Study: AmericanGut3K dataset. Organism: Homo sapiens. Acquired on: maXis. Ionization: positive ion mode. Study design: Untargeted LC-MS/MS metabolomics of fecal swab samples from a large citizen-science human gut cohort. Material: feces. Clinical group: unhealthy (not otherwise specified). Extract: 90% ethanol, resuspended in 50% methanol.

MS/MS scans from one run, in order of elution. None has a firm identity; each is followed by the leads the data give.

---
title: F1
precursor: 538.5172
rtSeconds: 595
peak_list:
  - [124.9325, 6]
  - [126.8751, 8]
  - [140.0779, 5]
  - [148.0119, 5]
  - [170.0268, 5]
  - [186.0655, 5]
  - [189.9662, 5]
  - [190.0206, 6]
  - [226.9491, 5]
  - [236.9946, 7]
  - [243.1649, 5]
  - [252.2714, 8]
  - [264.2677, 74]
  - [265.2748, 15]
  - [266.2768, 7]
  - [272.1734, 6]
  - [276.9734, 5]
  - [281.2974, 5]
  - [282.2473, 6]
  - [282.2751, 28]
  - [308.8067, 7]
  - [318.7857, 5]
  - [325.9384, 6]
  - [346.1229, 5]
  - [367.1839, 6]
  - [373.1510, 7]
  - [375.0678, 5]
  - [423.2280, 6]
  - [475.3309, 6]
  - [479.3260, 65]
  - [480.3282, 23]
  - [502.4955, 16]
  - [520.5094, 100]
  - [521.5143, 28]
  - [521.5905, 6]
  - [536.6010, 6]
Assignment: Likely formula C34H67NO3 ([M+H]+, ion C34H68NO3+). Likely class: Sphingolipids. Confidence 0.99.
Annotated peaks: 264.2677 C18H34N+; 502.4955 C34H64NO+ (loss of 2 H2O); 520.5094 C34H66NO2+ (loss of H2O)

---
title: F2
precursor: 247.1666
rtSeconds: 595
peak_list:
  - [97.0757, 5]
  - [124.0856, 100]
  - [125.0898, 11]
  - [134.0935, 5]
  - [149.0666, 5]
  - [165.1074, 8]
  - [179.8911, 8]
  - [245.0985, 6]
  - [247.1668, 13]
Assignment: The ion is C12H19N6+. A better scan would help confirm this. Confidence 0.96.
Annotated peaks: 97.0757 C5H9N2+; 124.0856 C6H10N3+; 247.1668 precursor

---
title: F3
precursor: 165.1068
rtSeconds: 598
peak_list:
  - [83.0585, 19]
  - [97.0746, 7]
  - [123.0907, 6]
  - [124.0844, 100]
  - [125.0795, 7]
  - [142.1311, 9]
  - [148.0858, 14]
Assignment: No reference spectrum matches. No formula scored well.

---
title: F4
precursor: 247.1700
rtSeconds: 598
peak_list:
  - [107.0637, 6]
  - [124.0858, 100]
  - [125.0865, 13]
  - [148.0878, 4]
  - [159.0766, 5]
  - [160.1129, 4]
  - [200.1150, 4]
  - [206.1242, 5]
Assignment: Ion formula probably C16H23O2+. A better scan would help confirm this. Some main peaks are unassigned, so the spectrum may be mixed.

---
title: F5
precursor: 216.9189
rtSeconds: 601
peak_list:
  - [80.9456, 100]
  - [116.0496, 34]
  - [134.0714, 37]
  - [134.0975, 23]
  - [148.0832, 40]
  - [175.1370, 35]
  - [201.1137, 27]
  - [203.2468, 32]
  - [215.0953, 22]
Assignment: Likely inorganic or metal-containing ion. A better scan would help confirm this. Confidence 0.68.

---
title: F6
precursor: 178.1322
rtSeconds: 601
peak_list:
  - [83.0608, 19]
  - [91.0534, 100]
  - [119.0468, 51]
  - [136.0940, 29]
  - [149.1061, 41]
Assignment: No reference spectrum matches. No formula scored well. Low-mass fragments fit 91.0534 C7H7+, 83.0608 C4H7N2+. Possible markers: 91.0534 (benzyl or tropylium).

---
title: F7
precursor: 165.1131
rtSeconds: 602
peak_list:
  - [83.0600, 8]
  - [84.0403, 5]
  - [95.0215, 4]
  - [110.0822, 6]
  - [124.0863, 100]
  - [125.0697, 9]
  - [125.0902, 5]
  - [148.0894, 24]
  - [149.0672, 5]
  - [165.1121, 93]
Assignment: Ion formula probably C8H13N4+. A better scan would help confirm this. Confidence 0.88.
Annotated peaks: 83.0600 C4H7N2+ (loss of C4H6N2); 124.0863 C6H10N3+ (loss of C2H3N); 165.1121 precursor

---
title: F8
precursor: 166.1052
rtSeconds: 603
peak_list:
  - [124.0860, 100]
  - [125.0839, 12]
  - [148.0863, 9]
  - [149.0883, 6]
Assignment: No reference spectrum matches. No formula scored well.

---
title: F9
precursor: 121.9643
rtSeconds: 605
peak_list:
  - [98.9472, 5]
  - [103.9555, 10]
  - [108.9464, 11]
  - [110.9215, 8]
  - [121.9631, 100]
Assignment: Likely inorganic or metal-containing ion. A better scan would help confirm this. Confidence 0.55.

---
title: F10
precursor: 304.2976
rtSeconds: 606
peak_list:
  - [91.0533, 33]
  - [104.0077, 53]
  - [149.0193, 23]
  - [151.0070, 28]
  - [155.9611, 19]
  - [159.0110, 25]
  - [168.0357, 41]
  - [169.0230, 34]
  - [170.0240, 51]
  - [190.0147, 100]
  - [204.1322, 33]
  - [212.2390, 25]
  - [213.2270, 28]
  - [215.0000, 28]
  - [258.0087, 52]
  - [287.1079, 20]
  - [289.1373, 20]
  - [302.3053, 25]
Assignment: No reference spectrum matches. No formula scored well. Low-mass fragments fit 91.0533 C7H7+. Possible markers: 91.0533 (benzyl or tropylium).

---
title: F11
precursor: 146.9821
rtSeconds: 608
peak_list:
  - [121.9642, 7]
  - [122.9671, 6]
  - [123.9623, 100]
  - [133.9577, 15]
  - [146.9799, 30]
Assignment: Likely inorganic or metal-containing ion. Confidence 0.80.

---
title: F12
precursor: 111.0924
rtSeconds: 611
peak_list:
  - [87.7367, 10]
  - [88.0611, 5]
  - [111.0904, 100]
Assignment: Ion formula probably C6H11N2+. A better scan would help confirm this.

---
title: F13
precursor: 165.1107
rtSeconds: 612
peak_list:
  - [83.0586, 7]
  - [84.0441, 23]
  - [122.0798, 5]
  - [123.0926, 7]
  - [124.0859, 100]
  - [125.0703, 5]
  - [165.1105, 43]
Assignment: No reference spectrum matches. No formula scored well. Low-mass fragments fit 124.0859 C6H10N3+.

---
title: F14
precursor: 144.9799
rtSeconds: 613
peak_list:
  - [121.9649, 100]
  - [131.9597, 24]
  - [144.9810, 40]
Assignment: Likely inorganic or metal-containing ion. Confidence 0.80.

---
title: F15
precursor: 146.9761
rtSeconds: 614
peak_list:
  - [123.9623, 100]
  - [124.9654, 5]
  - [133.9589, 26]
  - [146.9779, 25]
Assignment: Likely inorganic or metal-containing ion. Confidence 0.80.
